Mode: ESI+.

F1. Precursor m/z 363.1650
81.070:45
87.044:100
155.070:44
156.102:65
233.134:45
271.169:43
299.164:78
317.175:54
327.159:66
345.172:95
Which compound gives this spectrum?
[M+H]+ of C16H26O9; a weak lead is CC(O)CC(=O)OC(C)CC(=O)OC(C)CC(=O)OC(C)CC(=O)O or something close to it. Estimated probability 0.51. Observed at 383 s.
Candidates for C16H26O9 [M+H]+, with the chance of each: 35% CC(O)CC(=O)OC(C)CC(=O)OC(C)CC(=O)OC(C)CC(=O)O | 65% none of these
Assigned peaks: 81.070: C6H9+ | 87.044: C4H7O2+ | 155.070: C8H11O3+

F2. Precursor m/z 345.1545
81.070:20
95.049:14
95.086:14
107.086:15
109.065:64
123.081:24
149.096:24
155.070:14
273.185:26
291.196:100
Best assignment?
C16H25O8+; most likely C16H24O8 as [M+H]+. No structure assigned. This scan alone may not settle the call. Estimated probability 0.77. Observed at 380 s.
Assigned peaks: 81.070: C6H9+ | 95.049: C6H7O+ | 95.086: C7H11+ | 107.086: C8H11+ | 109.065: C7H9O+ | 123.081: C8H11O+ | 149.096: C10H13O+ | 155.070: C8H11O3+

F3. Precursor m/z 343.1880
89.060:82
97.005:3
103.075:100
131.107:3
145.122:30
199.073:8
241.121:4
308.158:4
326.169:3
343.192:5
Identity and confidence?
Ion formula probably C17H23N6O2+. The call may need more than this one scan. Estimated probability 0.68. Observed at 394 s.
Candidates for C17H22N6O2 [M+H]+, with the chance of each: 25% NC(N)=NCCCC1NC(=O)C(Cc2c[nH]c3ccccc23)NC1=O | 75% none of these
Assigned peaks: 103.075: C5H11O2+ | 145.122: C8H17O2+ | 199.073: C9H7N6+

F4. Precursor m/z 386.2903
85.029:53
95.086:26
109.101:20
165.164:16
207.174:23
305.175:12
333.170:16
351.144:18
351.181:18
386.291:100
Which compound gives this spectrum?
A weak lead: CAR 14:1;O, C21H39NO5, [M+H]+. Estimated probability 0.68. Observed at 406 s.
Assigned peaks: 85.029: C4H5O2+ | 95.086: C7H11+ | 109.101: C8H13+ | 165.164: C12H21+ | 207.174: C14H23O+ | 386.291: precursor

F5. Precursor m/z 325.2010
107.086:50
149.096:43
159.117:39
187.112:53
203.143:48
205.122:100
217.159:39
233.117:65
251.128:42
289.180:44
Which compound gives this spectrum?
C18H29O5+; most likely C18H28O5 as [M+H]+. No structure assigned. Estimated probability 0.84. Observed at 343 s.
Assigned peaks: 107.086: C8H11+ | 149.096: C10H13O+ | 159.117: C12H15+ | 203.143: C14H19O+ | 205.122: C13H17O2+ | 217.159: C15H21O+ | 251.128: C14H19O4+ (loss of C4H10O) | 289.180: C18H25O3+ (loss of 2 H2O)

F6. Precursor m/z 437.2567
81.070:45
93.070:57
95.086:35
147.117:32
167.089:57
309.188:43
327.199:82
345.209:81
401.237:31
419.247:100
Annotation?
Ion formula probably C21H41O7S+. Estimated probability 0.53. Observed at 399 s.
Assigned peaks: 81.070: C6H9+ | 93.070: C7H9+ | 95.086: C7H11+ | 147.117: C11H15+ | 167.089: C10H15S+ | 309.188: C18H29O2S+ | 327.199: C18H31O3S+ | 345.209: C18H33O4S+ (loss of C3H8O3) | 401.237: C21H37O5S+ (loss of 2 H2O) | 419.247: C21H39O6S+ (loss of H2O)

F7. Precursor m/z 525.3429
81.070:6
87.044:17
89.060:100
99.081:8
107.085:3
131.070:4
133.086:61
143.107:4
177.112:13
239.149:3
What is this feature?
Formula candidates: C29H49O8+ (score 0.58, explains 91%). If C29H49O8+: fragment formulas: 143.107 C8H15O2+, 99.081 C6H11O+, 87.044 C4H7O2+, 81.070 C6H9+. Observed at 386 s.

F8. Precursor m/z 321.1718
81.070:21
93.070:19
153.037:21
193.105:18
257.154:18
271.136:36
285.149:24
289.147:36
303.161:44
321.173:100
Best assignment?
Losses from the precursor: H2O to 303.161. Low-mass fragments fit 93.070 C7H9+, 81.070 C6H9+. Observed at 364 s.

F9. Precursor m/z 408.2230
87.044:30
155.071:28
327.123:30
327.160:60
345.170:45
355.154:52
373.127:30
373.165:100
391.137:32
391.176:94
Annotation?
Ion formula C18H34NO9+; adduct and structure open. This scan alone may not settle the call. Some main peaks are unassigned, so the spectrum may be mixed. Observed at 377 s.

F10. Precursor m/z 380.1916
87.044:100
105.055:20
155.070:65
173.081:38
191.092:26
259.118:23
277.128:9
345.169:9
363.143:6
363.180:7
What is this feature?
[M+NH4]+ of C16H26O9, probably CC(O)CC(=O)OC(C)CC(=O)OC(C)CC(=O)OC(C)CC(=O)O. Class: Carboxylic acids and derivatives. Estimated probability 0.71. Observed at 375 s.
Candidates for C16H26O9 [M+NH4]+, with the chance of each: 71% CC(O)CC(=O)OC(C)CC(=O)OC(C)CC(=O)OC(C)CC(=O)O | 29% none of these
Assigned peaks: 87.044: C4H7O2+ | 105.055: C4H9O3+ | 155.070: C8H11O3+ | 173.081: C8H13O4+ | 191.092: C8H15O5+ | 259.118: C12H19O6+ | 277.128: C12H21O7+

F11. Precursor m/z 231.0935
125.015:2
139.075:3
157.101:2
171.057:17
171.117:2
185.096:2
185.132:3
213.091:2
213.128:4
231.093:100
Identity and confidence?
Ion formula probably C14H16OP+. This scan alone may not settle the call. Observed at 405 s.

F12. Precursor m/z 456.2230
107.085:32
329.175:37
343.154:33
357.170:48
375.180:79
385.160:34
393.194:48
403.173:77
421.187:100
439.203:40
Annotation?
Ion formula C22H34NO9+; adduct and structure open. Estimated probability 0.99. Observed at 393 s.
Assigned peaks: 107.085: C8H11+ | 329.175: C20H25O4+ | 343.154: C20H23O5+ | 357.170: C21H25O5+ (loss of CH9NO4) | 375.180: C21H27O6+ (loss of CH7NO3)

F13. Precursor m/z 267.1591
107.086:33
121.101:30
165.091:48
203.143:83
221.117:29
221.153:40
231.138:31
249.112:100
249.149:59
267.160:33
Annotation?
Ion formula C15H23O4+; adduct and structure open. Estimated probability 1.00. Observed at 367 s.
Assigned peaks: 107.086: C8H11+ | 121.101: C9H13+ | 165.091: C10H13O2+ | 203.143: C14H19O+ (loss of CH2O2 + H2O) | 221.117: C13H17O3+ (loss of C2H6O) | 221.153: C14H21O2+ (loss of CH2O2) | 231.138: C15H19O2+ (loss of 2 H2O) | 249.149: C15H21O3+ (loss of H2O) | 267.160: precursor

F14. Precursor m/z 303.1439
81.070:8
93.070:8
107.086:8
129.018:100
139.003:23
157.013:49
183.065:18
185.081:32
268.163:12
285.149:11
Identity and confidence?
C14H23O7+; most likely C14H22O7 as [M+H]+. No structure assigned. Class: Carboxylic acids and derivatives. Estimated probability 0.86. Observed at 362 s.
Assigned peaks: 81.070: C6H9+ | 93.070: C7H9+ | 107.086: C8H11+ | 129.018: C5H5O4+ | 157.013: C6H5O5+ | 183.065: C9H11O4+ | 185.081: C9H13O4+

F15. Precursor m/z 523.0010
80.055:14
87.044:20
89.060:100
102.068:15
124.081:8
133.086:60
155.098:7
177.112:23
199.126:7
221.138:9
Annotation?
Low-mass fragments fit 133.086 C6H13O3+, 89.060 C4H9O2+, 87.044 C4H7O2+. Often a marker: 133.086 (polyethylene glycol unit), 89.060 (polyethylene glycol unit); isomers are possible. Observed at 382 s.

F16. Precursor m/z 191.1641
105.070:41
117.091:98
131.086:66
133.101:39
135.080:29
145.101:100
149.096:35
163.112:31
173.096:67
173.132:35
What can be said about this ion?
C10H23O3+; most likely C10H22O3 as [M+H]+. No structure assigned. Some main peaks are unassigned, so the spectrum may be mixed. Observed at 415 s.

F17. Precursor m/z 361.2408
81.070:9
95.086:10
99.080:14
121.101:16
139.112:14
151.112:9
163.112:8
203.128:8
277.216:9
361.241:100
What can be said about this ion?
Formula candidates: C19H37O4S+ (score 0.56, explains 100%). If right, neutral C19H36O4S, [M+H]+. If C19H37O4S+: fragments: 277.216 C18H29O2+, 203.128 C10H19O4+, 163.112 C11H15O+, 151.112 C10H15O+, 139.112 C9H15O+, 121.101 C9H13+, 99.080 C6H11O+, 95.086 C7H11+, 81.070 C6H9+. Observed at 364 s.

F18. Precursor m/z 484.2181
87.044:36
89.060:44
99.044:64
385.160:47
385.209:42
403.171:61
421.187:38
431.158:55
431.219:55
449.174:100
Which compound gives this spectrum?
Ion formula C23H34NO10+; adduct and structure open. Estimated probability 1.00. Observed at 380 s.
Assigned peaks: 87.044: C4H7O2+ | 89.060: C4H9O2+ | 99.044: C5H7O2+ | 385.209: C19H31NO7+•

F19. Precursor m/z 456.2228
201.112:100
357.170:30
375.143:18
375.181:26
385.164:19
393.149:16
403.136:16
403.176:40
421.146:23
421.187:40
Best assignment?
C22H34NO9+; most likely C22H30O9 as [M+NH4]+. No structure assigned. Estimated probability 0.89. Observed at 355 s.
Assigned peaks: 201.112: C10H17O4+ | 357.170: C21H25O5+ (loss of CH9NO4) | 375.143: C20H23O7+ (loss of C2H11NO2) | 375.181: C21H27O6+ (loss of CH7NO3) | 385.164: C22H25O6+ (loss of H9NO3) | 403.176: C22H27O7+ (loss of 2 H2O + NH3) | 421.187: C22H29O8+ (loss of H2O + NH3)

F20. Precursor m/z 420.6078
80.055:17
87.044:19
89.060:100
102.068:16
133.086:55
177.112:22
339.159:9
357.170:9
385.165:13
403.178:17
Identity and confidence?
Low-mass fragments fit 133.086 C6H13O3+, 89.060 C4H9O2+, 87.044 C4H7O2+. Often a marker: 133.086 (polyethylene glycol unit), 89.060 (polyethylene glycol unit); isomers are possible. Observed at 360 s.

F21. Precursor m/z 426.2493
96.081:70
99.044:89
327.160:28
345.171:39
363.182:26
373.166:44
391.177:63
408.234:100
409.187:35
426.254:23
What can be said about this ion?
Ion formula probably C22H36NO7+. This scan alone may not settle the call. Observed at 373 s.

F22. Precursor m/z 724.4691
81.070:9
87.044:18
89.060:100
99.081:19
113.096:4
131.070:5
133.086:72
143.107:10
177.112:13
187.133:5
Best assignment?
C32H70NO16+; most likely C32H66O16 as [M+NH4]+. No structure assigned. Class: Organooxygen compounds. Estimated probability 0.80. Observed at 348 s.
Assigned peaks: 81.070: C6H9+ | 87.044: C4H7O2+ | 89.060: C4H9O2+ | 99.081: C6H11O+ | 113.096: C7H13O+ | 131.070: C6H11O3+ | 133.086: C6H13O3+ | 143.107: C8H15O2+ | 177.112: C8H17O4+ | 187.133: C10H19O3+

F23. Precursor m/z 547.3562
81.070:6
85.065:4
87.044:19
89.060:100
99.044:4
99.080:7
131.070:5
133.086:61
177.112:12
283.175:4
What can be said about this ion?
Low-mass fragments fit 133.086 C6H13O3+, 99.080 C6H11O+, 89.060 C4H9O2+, 87.044 C4H7O2+, 81.070 C6H9+. Often a marker: 133.086 (polyethylene glycol unit), 89.060 (polyethylene glycol unit); isomers are possible. Observed at 389 s.

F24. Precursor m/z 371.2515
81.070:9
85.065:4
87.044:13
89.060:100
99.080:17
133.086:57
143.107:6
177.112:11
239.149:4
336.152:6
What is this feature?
Low-mass fragments fit 143.107 C8H15O2+, 133.086 C6H13O3+, 99.080 C6H11O+, 89.060 C4H9O2+, 87.044 C4H7O2+, 81.070 C6H9+. Often a marker: 133.086 (polyethylene glycol unit), 89.060 (polyethylene glycol unit); isomers are possible. Observed at 348 s.

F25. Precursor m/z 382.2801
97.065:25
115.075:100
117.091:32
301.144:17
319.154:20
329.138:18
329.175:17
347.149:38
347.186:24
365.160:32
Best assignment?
C18H40NO7+; most likely C18H36O7 as [M+NH4]+. No structure assigned. Some main peaks are unassigned, so the spectrum may be mixed. Observed at 393 s.

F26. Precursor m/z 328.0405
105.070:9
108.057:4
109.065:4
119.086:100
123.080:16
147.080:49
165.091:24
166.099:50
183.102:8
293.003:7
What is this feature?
Formula candidates: C14H15ClNO4S+ (score 0.44, explains 97%). Low-mass fragments fit 123.080 C8H11O+, 119.086 C9H11+, 105.070 C8H9+. Observed at 419 s.

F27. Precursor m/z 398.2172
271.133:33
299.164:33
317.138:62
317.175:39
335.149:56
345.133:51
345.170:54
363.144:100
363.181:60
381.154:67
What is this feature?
C20H32NO7+; most likely C20H28O7 as [M+NH4]+. No structure assigned. Estimated probability 0.97. Observed at 354 s.
Assigned peaks: 271.133: C17H19O3+ | 299.164: C19H23O3+ (loss of CH9NO4) | 317.138: C18H21O5+ (loss of C2H11NO2) | 317.175: C19H25O4+ (loss of CH7NO3) | 335.149: C18H23O6+ (loss of C2H9NO) | 345.170: C20H25O5+ (loss of 2 H2O + NH3) | 363.181: C20H27O6+ (loss of H2O + NH3)

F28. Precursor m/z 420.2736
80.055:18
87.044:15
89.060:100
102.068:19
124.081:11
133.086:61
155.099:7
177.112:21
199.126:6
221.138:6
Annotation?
Formula candidates: C24H38NO5+ (score 0.22, explains 64%). Low-mass fragments fit 133.086 C6H13O3+, 89.060 C4H9O2+, 87.044 C4H7O2+. Often a marker: 133.086 (polyethylene glycol unit), 89.060 (polyethylene glycol unit); isomers are possible. Observed at 358 s.

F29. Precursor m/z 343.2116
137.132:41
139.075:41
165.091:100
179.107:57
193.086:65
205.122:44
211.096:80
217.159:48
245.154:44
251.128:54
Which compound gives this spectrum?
C18H31O6+; most likely C18H30O6 as [M+H]+. No structure assigned. Estimated probability 0.78. Observed at 353 s.
Assigned peaks: 137.132: C10H17+ | 139.075: C8H11O2+ | 165.091: C10H13O2+ | 179.107: C11H15O2+ | 211.096: C11H15O4+ | 217.159: C15H21O+ | 245.154: C16H21O2+ (loss of C2H10O4)

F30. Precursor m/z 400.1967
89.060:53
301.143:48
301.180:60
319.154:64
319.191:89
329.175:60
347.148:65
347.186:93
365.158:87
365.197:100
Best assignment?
C19H30NO8+; most likely C19H26O8 as [M+NH4]+. No structure assigned. Estimated probability 0.96. Observed at 362 s.
Assigned peaks: 89.060: C4H9O2+ | 301.143: C18H21O4+ (loss of CH9NO4) | 319.154: C18H23O5+ (loss of CH7NO3) | 347.148: C19H23O6+ (loss of 2 H2O + NH3)

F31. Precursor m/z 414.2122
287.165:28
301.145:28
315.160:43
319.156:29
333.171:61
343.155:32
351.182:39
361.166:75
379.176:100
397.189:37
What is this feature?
C20H32NO8+; most likely C20H28O8 as [M+NH4]+. No structure assigned. Estimated probability 0.89. Observed at 401 s.
Assigned peaks: 287.165: C18H23O3+ | 315.160: C19H23O4+ (loss of CH9NO4) | 333.171: C19H25O5+ (loss of CH7NO3) | 343.155: C20H23O5+ (loss of H9NO3) | 361.166: C20H25O6+ (loss of 2 H2O + NH3) | 379.176: C20H27O7+ (loss of H2O + NH3)

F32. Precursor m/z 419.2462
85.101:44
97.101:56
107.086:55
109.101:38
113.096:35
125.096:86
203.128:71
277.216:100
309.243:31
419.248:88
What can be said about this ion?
Ion formula probably C20H36NO8+. The selected precursor is its M+1 isotope peak. Estimated probability 0.69. Observed at 405 s.

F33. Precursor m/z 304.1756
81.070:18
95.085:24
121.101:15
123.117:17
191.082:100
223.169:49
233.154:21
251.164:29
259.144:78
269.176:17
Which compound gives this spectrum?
Ion formula C14H26NO6+; adduct and structure open. This scan alone may not settle the call. Observed at 417 s.

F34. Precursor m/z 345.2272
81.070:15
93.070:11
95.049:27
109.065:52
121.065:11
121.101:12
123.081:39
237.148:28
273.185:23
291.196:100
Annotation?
[M+H]+ of C18H32O6; a weak lead is delta14-9-PhytoF, CCC(O)C=CC(O)C1CC(O)C(CCCCCCCC(=O)O)O1 or something close to it. Estimated probability 0.50. Observed at 370 s.
Candidates for C18H32O6 [M+H]+, with the chance of each: 8% delta14-9-PhytoF, CCC(O)C=CC(O)C1CC(O)C(CCCCCCCC(=O)O)O1 | 5% FA 18:2+4O, CCC(O)C1CC(O)C(C=CC(O)CCCCCCCC(=O)O)O1 | 4% delta14-10-PhytoF, CCC(O)C=CC1OC(C(O)CCCCCCCC(=O)O)CC1O | 83% none of these
Assigned peaks: 81.070: C6H9+ | 93.070: C7H9+ | 95.049: C6H7O+ | 109.065: C7H9O+ | 121.065: C8H9O+ | 121.101: C9H13+ | 123.081: C8H11O+ | 273.185: C18H25O2+ (loss of H8O4) | 291.196: C18H27O3+ (loss of 3 H2O)

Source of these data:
Source given for the study: environmental samples
MS platform: Q Exactive
Preparation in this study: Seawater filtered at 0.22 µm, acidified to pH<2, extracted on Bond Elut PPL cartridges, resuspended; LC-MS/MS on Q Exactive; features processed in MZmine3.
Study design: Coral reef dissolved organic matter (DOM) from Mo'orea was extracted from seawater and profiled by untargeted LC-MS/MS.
Method: Q Exactive LC-MS/MS, PPL extract
Material: seawater DOM (PPL extract)
Setting: coral reef, Mo'orea
Study: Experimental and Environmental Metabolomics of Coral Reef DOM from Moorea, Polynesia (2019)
